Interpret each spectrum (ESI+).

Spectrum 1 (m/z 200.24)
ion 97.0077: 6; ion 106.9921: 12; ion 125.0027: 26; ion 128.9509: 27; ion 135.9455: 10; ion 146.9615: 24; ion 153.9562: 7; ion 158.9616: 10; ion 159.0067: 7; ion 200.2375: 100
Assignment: Reads as inorganic or metal-containing ion. This scan alone may not settle the call. RT 548 s.

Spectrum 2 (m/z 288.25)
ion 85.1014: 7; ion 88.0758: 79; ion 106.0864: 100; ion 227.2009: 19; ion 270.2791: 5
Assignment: Fragments with one fitting formula: 88.0758 C4H10NO+, 85.1014 C6H13+. Formula: undetermined. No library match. RT 549 s.

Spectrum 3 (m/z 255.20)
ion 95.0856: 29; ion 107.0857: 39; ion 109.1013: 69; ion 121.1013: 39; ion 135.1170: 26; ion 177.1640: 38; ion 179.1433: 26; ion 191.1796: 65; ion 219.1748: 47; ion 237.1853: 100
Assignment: Formula: undetermined. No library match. RT 554 s.

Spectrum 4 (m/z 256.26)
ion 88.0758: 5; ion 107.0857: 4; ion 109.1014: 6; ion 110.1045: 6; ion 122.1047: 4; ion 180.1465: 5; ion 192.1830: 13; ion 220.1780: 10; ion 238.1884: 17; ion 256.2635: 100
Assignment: Formula: undetermined. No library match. RT 556 s.

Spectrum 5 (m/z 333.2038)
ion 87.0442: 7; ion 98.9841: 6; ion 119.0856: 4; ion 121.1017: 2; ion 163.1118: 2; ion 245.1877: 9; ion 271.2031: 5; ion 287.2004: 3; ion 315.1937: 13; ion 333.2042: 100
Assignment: Fragments with one fitting formula: 163.1118 C11H15O+, 121.1017 C9H13+, 119.0856 C9H11+, 87.0442 C4H7O2+. Formula: undetermined. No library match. RT 564 s.

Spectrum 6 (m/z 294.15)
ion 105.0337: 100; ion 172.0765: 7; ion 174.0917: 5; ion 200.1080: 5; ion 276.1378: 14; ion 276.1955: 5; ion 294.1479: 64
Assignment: Formula: undetermined. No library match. RT 566 s.

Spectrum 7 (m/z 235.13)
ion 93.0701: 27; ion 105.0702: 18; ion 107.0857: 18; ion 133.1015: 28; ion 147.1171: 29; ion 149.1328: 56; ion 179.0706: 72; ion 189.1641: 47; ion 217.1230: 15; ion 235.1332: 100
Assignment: Fragments with one fitting formula: 149.1328 C11H17+, 107.0857 C8H11+, 93.0701 C7H9+. Formula: undetermined. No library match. RT 569 s.

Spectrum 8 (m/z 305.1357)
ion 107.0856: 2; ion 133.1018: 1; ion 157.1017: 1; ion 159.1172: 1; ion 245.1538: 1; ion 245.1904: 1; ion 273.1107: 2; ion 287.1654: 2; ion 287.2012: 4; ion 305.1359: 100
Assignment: Fragments with one fitting formula: 159.1172 C12H15+, 133.1018 C10H13+, 107.0856 C8H11+. Formula: undetermined. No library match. RT 571 s.

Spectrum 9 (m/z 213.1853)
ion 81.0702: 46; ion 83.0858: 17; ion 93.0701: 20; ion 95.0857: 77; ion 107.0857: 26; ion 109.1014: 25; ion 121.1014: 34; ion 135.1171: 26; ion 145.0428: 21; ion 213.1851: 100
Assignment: Fragments with one fitting formula: 109.1014 C8H13+, 95.0857 C7H11+, 83.0858 C6H11+, 81.0702 C6H9+. Formula: undetermined. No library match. RT 572 s.

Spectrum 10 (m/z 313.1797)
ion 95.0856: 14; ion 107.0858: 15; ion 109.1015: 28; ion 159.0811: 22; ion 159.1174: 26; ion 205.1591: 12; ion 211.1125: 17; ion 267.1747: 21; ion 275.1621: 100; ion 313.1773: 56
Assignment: Fragments with one fitting formula: 159.1174 C12H15+, 109.1015 C8H13+, 107.0858 C8H11+, 95.0856 C7H11+. Formula: undetermined. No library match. RT 575 s.

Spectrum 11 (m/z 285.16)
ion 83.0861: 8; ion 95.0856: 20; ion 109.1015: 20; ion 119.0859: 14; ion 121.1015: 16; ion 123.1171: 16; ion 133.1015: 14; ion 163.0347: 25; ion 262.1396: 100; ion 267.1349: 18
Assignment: Fragments with one fitting formula: 133.1015 C10H13+, 123.1171 C9H15+, 121.1015 C9H13+, 119.0859 C9H11+, 109.1015 C8H13+, 95.0856 C7H11+, 83.0861 C6H11+. Formula: undetermined. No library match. RT 577 s.

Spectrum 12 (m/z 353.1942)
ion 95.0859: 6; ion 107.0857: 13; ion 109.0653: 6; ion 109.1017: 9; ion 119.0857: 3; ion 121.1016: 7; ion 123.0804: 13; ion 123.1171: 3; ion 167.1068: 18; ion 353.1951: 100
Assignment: Fragments with one fitting formula: 123.1171 C9H15+, 123.0804 C8H11O+, 121.1016 C9H13+, 119.0857 C9H11+, 109.1017 C8H13+, 109.0653 C7H9O+, 107.0857 C8H11+, 95.0859 C7H11+. Formula: undetermined. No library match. RT 582 s.

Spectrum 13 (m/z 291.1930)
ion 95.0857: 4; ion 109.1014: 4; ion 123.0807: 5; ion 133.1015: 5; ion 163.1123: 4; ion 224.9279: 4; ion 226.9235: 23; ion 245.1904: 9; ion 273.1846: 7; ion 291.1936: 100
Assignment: Fragments with one fitting formula: 123.0807 C8H11O+, 109.1014 C8H13+, 95.0857 C7H11+. Formula: undetermined. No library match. RT 584 s.

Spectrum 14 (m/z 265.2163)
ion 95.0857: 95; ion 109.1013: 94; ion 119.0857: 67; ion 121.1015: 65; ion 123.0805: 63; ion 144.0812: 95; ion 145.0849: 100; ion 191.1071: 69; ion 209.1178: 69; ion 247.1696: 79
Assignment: Fragments with one fitting formula: 123.0805 C8H11O+, 121.1015 C9H13+, 119.0857 C9H11+, 109.1013 C8H13+, 95.0857 C7H11+. Formula: undetermined. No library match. RT 585 s.

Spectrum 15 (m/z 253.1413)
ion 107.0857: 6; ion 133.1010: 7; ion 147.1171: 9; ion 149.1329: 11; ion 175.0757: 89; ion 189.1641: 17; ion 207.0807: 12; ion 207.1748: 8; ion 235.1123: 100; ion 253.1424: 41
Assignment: Fragments with one fitting formula: 133.1010 C10H13+. Formula: undetermined. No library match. RT 587 s.

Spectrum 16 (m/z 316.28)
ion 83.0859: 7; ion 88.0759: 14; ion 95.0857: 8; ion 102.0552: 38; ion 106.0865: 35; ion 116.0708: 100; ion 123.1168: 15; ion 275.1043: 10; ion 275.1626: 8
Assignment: Fragments with one fitting formula: 116.0708 C5H10NO2+, 106.0865 C4H12NO2+, 102.0552 C4H8NO2+, 95.0857 C7H11+, 88.0759 C4H10NO+, 83.0859 C6H11+. Formula: undetermined. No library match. RT 588 s.

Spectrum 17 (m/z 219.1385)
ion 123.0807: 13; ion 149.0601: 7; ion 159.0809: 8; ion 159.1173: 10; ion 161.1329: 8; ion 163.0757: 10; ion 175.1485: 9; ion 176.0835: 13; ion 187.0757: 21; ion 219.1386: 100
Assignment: Fragments with one fitting formula: 161.1329 C12H17+, 159.1173 C12H15+, 123.0807 C8H11O+. Formula: undetermined. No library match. RT 589 s.

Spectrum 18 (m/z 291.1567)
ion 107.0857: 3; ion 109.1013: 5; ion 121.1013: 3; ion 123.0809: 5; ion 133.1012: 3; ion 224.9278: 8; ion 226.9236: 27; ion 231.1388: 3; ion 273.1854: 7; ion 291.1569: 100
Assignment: Fragments with one fitting formula: 133.1012 C10H13+, 123.0809 C8H11O+, 121.1013 C9H13+, 109.1013 C8H13+, 107.0857 C8H11+. Formula: undetermined. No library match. RT 589 s.

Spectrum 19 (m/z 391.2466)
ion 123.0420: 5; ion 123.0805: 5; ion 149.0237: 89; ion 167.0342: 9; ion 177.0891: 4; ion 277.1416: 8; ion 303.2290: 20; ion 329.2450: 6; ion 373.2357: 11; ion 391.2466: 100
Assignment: Fragments with one fitting formula: 123.0805 C8H11O+. Formula: undetermined. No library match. RT 590 s.

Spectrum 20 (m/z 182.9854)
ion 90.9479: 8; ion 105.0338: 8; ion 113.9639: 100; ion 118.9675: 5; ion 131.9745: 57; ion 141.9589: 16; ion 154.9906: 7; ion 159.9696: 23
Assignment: Reads as inorganic or metal-containing ion. RT 592 s.

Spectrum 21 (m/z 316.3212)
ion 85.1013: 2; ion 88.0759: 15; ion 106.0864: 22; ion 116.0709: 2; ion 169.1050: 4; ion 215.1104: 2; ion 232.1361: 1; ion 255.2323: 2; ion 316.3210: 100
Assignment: Fragments with one fitting formula: 116.0709 C5H10NO2+, 106.0864 C4H12NO2+, 88.0759 C4H10NO+, 85.1013 C6H13+. Formula: undetermined. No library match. RT 593 s.

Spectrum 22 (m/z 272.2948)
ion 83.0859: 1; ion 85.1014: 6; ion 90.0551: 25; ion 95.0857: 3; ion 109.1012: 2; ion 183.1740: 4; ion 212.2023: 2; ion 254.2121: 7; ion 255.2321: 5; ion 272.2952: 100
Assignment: Fragments with one fitting formula: 85.1014 C6H13+. Formula: undetermined. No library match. RT 594 s.

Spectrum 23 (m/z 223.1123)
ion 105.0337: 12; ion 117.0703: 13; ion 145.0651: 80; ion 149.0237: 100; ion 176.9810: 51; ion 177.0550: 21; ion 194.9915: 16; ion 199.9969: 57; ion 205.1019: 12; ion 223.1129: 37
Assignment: Fragments with one fitting formula: 117.0703 C9H9+. Formula: undetermined. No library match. RT 599 s.

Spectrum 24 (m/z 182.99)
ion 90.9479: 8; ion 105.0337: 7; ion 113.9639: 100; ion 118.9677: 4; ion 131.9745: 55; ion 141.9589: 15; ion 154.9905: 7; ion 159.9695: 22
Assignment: Reads as inorganic or metal-containing ion. RT 601 s.

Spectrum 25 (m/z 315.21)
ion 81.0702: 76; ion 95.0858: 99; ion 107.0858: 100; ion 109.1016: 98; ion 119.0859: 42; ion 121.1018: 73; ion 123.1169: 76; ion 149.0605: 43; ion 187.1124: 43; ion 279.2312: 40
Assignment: Fragments with one fitting formula: 123.1169 C9H15+, 121.1018 C9H13+, 119.0859 C9H11+, 109.1016 C8H13+, 107.0858 C8H11+, 95.0858 C7H11+, 81.0702 C6H9+. Formula: undetermined. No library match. RT 602 s.

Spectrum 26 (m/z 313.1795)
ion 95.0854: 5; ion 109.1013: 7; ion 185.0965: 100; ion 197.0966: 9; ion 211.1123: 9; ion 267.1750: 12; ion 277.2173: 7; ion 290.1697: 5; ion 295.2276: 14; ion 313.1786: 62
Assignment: Fragments with one fitting formula: 109.1013 C8H13+, 95.0854 C7H11+. Formula: undetermined. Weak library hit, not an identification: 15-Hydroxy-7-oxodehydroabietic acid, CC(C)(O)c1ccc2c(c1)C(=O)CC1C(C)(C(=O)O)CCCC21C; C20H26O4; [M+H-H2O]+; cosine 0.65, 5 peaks. RT 603 s.

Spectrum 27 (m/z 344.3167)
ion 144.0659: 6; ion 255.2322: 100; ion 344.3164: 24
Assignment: Fragments with one fitting formula: 144.0659 C6H10NO3+. Formula: undetermined. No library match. RT 605 s.

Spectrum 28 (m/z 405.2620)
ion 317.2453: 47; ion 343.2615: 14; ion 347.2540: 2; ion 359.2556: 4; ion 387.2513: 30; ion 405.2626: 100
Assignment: Formula: undetermined. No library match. RT 607 s.

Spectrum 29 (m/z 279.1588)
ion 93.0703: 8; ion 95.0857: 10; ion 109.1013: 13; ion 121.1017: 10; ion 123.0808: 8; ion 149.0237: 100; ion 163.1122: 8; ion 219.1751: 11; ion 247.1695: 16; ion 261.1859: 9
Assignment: Fragments with one fitting formula: 163.1122 C11H15O+, 123.0808 C8H11O+, 121.1017 C9H13+, 109.1013 C8H13+, 95.0857 C7H11+, 93.0703 C7H9+. Formula: undetermined. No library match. RT 610 s.

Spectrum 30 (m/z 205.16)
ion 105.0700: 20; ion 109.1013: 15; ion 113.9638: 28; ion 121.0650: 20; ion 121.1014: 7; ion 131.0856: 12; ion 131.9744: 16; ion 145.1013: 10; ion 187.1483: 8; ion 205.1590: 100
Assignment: Fragments with one fitting formula: 145.1013 C11H13+, 131.0856 C10H11+, 121.1014 C9H13+, 121.0650 C8H9O+, 109.1013 C8H13+, 105.0700 C8H9+. Formula: undetermined. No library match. RT 611 s.

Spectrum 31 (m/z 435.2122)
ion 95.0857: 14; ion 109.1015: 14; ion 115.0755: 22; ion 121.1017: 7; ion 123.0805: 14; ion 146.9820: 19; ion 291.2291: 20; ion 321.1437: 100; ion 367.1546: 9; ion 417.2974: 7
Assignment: Fragments with one fitting formula: 123.0805 C8H11O+, 121.1017 C9H13+, 115.0755 C6H11O2+, 109.1015 C8H13+, 95.0857 C7H11+. Formula: undetermined. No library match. RT 612 s.

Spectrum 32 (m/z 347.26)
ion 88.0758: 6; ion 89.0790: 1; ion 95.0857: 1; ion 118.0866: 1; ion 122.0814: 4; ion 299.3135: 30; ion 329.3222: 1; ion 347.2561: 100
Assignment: Fragments with one fitting formula: 122.0814 C4H12NO3+, 88.0758 C4H10NO+. Formula: undetermined. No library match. RT 613 s.

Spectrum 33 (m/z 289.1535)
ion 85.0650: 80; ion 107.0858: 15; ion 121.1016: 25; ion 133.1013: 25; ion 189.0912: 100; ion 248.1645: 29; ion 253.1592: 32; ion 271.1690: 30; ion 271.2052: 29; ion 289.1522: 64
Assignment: Fragments with one fitting formula: 133.1013 C10H13+, 121.1016 C9H13+, 107.0858 C8H11+, 85.0650 C5H9O+. Formula: undetermined. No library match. RT 615 s.

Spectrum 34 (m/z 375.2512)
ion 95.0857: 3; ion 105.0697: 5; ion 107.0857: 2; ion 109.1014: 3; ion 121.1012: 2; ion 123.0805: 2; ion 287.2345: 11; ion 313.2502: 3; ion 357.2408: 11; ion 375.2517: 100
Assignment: Fragments with one fitting formula: 123.0805 C8H11O+, 121.1012 C9H13+, 109.1014 C8H13+, 107.0857 C8H11+, 105.0697 C8H9+, 95.0857 C7H11+. Formula: undetermined. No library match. RT 617 s.

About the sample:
MS platform: Q-Exactive
Sample metadata: material: culture dissolved organic matter; extract: unfiltered; run type: medium control
Dataset: Pseudonitzschia Metabolomes
